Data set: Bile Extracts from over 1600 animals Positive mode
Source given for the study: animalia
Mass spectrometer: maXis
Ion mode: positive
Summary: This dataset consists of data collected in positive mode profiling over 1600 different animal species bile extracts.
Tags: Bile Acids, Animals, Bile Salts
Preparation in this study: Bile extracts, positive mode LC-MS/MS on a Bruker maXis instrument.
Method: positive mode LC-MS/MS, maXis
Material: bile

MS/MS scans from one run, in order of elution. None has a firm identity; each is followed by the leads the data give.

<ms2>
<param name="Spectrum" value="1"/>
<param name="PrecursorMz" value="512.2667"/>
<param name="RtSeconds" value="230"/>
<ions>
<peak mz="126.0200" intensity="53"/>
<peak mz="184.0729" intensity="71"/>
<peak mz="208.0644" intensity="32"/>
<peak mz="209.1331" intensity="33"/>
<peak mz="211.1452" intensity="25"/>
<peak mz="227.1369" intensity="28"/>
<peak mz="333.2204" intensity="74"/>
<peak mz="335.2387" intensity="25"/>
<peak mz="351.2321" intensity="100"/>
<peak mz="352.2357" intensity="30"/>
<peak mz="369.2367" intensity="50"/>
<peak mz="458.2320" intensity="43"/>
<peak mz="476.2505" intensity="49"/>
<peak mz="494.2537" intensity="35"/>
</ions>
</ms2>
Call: Precursor loses H2O to 494.2537, 3 H2O to 458.2320. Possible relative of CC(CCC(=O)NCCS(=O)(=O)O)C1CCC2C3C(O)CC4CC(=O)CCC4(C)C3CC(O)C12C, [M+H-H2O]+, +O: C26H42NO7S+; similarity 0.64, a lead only.

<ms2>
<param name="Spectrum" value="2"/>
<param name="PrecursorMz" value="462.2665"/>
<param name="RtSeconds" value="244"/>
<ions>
<peak mz="126.0225" intensity="100" assignment="C2H8NO3S+"/>
<peak mz="159.1177" intensity="35" assignment="C12H15+"/>
<peak mz="185.1318" intensity="39" assignment="C14H17+"/>
<peak mz="199.1479" intensity="62" assignment="C15H19+"/>
<peak mz="208.0626" intensity="71" assignment="C7H14NO4S+"/>
<peak mz="209.1322" intensity="64" assignment="C16H17+"/>
<peak mz="211.1477" intensity="38" assignment="C16H19+"/>
<peak mz="213.1631" intensity="39" assignment="C16H21+"/>
<peak mz="227.1424" intensity="94" assignment="C16H19O+"/>
<peak mz="227.1783" intensity="35" assignment="C17H23+"/>
<peak mz="241.1908" intensity="31"/>
<peak mz="319.2405" intensity="62" assignment="C24H31+ (C2H9NO4S lost)"/>
<peak mz="337.2536" intensity="91"/>
<peak mz="462.2679" intensity="83" assignment="C26H40NO4S+ (precursor)"/>
</ions>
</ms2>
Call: Best ion formula, uncertain: C26H40NO4S+.

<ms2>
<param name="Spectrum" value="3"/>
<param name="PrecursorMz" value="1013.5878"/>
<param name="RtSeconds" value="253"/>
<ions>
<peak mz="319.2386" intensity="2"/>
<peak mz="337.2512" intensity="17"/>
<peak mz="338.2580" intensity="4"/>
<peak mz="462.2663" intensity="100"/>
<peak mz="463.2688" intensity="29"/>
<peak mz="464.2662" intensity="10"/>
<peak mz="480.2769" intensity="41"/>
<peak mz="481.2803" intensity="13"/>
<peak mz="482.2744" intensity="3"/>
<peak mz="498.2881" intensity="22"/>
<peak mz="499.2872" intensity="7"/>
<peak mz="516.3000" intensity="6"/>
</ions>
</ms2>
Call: Best ion formula, uncertain: C52H89N2O13S2+. This ion alone may not settle the call.

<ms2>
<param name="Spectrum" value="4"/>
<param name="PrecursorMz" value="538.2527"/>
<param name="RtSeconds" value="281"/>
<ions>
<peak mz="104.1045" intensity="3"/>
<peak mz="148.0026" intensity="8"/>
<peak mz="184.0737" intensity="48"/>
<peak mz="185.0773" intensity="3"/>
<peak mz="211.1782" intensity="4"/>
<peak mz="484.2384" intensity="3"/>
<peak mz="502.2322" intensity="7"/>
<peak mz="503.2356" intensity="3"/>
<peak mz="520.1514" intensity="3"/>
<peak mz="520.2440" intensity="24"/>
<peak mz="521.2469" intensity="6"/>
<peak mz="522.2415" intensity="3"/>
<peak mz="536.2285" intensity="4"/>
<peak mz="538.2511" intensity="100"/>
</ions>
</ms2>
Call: Precursor loses H2O to 520.2440, 2 H2O to 502.2322.

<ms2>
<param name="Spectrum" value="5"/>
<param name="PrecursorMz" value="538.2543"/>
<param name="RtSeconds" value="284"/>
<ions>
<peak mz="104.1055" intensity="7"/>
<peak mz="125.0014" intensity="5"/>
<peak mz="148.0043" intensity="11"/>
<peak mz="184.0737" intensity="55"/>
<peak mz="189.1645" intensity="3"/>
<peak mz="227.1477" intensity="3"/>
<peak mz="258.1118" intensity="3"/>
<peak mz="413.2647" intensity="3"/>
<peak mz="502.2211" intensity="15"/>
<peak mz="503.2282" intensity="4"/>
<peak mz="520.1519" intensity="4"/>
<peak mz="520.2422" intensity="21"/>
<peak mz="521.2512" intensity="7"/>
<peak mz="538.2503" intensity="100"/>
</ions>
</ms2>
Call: Precursor loses H2O to 520.2422. By mass alone: 104.1055 C5H14NO+. Candidate ion formulas, none certain: C27H35F3N3O5+ 0.11.

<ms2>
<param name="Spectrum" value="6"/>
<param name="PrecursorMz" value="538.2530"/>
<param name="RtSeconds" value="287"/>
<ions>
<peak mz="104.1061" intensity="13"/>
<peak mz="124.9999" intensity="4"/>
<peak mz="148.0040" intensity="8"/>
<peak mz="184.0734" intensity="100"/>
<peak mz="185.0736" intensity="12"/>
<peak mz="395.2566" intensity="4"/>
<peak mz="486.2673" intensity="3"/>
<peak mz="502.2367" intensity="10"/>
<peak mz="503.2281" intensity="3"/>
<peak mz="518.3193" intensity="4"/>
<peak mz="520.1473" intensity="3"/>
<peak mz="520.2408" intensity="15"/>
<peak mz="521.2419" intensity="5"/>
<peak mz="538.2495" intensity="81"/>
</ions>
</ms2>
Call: Precursor loses H2O to 520.2408. By mass alone: 104.1061 C5H14NO+.

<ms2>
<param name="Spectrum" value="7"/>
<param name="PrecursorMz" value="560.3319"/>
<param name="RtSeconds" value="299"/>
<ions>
<peak mz="104.1077" intensity="37" assignment="C5H14NO+"/>
<peak mz="146.9813" intensity="31" assignment="C2H5NaO4P+"/>
<peak mz="184.0724" intensity="40"/>
<peak mz="259.1567" intensity="5"/>
<peak mz="337.2668" intensity="7"/>
<peak mz="375.2497" intensity="7"/>
<peak mz="377.2596" intensity="28"/>
<peak mz="461.2970" intensity="14"/>
<peak mz="499.2412" intensity="19"/>
<peak mz="500.2422" intensity="5"/>
<peak mz="501.2591" intensity="100" assignment="C23H43NaO8P+ (C3H9N lost)"/>
<peak mz="502.2566" intensity="24" assignment="C22H42NNaO8P+ (C4H10 lost)"/>
<peak mz="503.2320" intensity="4"/>
<peak mz="560.3329" intensity="8" assignment="C26H52NNaO8P+ (precursor)"/>
</ions>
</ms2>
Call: Ion C26H52NNaO8P+, likely [M+Na]+ of C26H52NO8P; structure open.

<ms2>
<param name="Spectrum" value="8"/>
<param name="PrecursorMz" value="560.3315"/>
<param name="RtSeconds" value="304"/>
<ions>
<peak mz="104.1076" intensity="27" assignment="C5H14NO+"/>
<peak mz="142.9371" intensity="13"/>
<peak mz="146.9813" intensity="27" assignment="C2H5NaO4P+"/>
<peak mz="184.0727" intensity="21"/>
<peak mz="337.2718" intensity="8"/>
<peak mz="375.2493" intensity="4"/>
<peak mz="377.2649" intensity="19"/>
<peak mz="378.2682" intensity="5"/>
<peak mz="439.2244" intensity="7"/>
<peak mz="499.2515" intensity="5"/>
<peak mz="501.2560" intensity="100" assignment="C23H43NaO8P+ (C3H9N lost)"/>
<peak mz="502.2566" intensity="28"/>
<peak mz="503.2657" intensity="5"/>
<peak mz="560.3296" intensity="10" assignment="C26H52NNaO8P+ (precursor)"/>
</ions>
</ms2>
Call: Ion C26H52NNaO8P+, likely [M+Na]+ of C26H52NO8P; structure open. Likely class: Glycerophospholipids.

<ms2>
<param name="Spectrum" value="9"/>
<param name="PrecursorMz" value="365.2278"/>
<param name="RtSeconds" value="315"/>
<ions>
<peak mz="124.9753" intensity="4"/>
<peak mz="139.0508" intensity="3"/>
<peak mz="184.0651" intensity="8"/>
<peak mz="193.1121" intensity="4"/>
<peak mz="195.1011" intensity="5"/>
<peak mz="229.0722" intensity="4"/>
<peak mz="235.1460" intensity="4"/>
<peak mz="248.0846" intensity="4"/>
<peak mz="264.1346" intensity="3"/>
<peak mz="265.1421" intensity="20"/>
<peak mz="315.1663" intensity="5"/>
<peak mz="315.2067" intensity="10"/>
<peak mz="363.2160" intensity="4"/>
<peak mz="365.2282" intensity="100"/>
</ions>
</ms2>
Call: Best ion formula, uncertain: C19H34NaO5+. This ion alone may not settle the call.

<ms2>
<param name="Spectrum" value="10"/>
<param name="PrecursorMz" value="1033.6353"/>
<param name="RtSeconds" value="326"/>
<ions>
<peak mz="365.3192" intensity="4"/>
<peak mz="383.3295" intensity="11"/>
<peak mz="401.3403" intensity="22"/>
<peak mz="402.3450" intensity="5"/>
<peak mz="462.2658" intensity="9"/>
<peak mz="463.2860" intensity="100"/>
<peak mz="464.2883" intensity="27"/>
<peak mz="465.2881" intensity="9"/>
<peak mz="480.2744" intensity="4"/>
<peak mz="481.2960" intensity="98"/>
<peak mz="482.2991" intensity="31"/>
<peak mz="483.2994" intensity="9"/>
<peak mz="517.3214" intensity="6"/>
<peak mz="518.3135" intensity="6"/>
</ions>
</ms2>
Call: Best ion formula, uncertain: C54H97O14S2+. Likely class: Steroids and steroid derivatives.

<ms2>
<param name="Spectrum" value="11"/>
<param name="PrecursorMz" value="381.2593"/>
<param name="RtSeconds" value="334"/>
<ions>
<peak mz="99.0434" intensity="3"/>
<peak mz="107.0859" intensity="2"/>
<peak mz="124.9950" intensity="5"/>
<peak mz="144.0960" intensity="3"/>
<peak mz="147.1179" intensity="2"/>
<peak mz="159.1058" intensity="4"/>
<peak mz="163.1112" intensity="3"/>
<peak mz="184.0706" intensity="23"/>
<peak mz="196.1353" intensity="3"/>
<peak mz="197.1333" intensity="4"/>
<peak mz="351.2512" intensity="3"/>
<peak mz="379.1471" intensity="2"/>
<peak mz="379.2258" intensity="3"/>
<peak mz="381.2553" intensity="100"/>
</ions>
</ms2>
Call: Precursor loses CH2O to 351.2512. By mass alone: 107.0859 C8H11+.

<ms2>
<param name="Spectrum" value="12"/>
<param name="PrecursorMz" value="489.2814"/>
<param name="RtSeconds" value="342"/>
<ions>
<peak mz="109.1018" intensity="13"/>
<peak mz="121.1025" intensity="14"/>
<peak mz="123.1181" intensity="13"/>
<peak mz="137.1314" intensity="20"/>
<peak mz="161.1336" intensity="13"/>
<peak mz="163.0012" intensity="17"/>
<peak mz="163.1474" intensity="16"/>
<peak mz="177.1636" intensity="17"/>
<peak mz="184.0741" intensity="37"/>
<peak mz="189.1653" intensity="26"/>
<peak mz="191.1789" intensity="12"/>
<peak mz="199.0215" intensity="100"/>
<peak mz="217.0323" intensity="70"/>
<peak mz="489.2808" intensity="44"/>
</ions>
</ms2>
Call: By mass alone: 123.1181 C9H15+, 121.1025 C9H13+, 109.1018 C8H13+. Candidate ion formulas, none certain: C28H41O7+ 0.25.

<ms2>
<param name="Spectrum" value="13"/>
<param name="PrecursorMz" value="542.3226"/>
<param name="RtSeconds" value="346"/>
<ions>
<peak mz="104.1076" intensity="36" assignment="C5H14NO+"/>
<peak mz="146.9826" intensity="28"/>
<peak mz="147.1205" intensity="3"/>
<peak mz="164.9916" intensity="3"/>
<peak mz="176.9920" intensity="3"/>
<peak mz="184.0725" intensity="45"/>
<peak mz="337.2464" intensity="7"/>
<peak mz="337.2754" intensity="22" assignment="C21H37O3+"/>
<peak mz="338.2735" intensity="4"/>
<peak mz="483.2489" intensity="100" assignment="C23H41NaO7P+ (C3H9N lost)"/>
<peak mz="484.2505" intensity="29"/>
<peak mz="485.1594" intensity="3"/>
<peak mz="485.2506" intensity="6"/>
<peak mz="542.3248" intensity="11" assignment="C26H50NNaO7P+ (precursor)"/>
</ions>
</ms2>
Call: Ion C26H50NNaO7P+, likely [M+Na]+ of C26H50NO7P; structure open. Likely class: Glycerophospholipids.

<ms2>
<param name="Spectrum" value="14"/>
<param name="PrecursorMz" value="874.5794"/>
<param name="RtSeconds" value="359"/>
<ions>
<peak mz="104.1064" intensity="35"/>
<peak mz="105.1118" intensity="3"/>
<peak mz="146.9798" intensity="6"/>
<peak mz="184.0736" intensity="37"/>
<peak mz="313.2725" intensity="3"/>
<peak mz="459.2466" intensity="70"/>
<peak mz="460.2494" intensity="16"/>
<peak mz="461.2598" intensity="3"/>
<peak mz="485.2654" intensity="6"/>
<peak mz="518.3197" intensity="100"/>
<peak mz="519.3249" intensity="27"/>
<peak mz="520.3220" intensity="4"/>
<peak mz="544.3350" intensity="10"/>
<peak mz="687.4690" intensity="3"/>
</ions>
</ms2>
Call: Best ion formula, uncertain: C46H85NO12P+.

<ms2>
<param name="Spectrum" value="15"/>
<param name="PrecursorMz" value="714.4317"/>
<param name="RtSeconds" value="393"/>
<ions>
<peak mz="146.9836" intensity="10" assignment="C4H4O4P+"/>
<peak mz="184.0728" intensity="100"/>
<peak mz="185.0777" intensity="11"/>
<peak mz="529.3516" intensity="12"/>
<peak mz="530.3505" intensity="6"/>
<peak mz="531.3652" intensity="41"/>
<peak mz="532.3654" intensity="14"/>
<peak mz="533.3485" intensity="12"/>
<peak mz="534.3456" intensity="4"/>
<peak mz="653.3452" intensity="5"/>
<peak mz="655.3521" intensity="20" assignment="C32H57NaO10P+ (C3H9N lost)"/>
<peak mz="656.3625" intensity="8"/>
<peak mz="657.3386" intensity="15"/>
<peak mz="714.4316" intensity="12" assignment="C35H66NNaO10P+ (precursor)"/>
</ions>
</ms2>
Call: Best ion formula, uncertain: C35H66NNaO10P+.
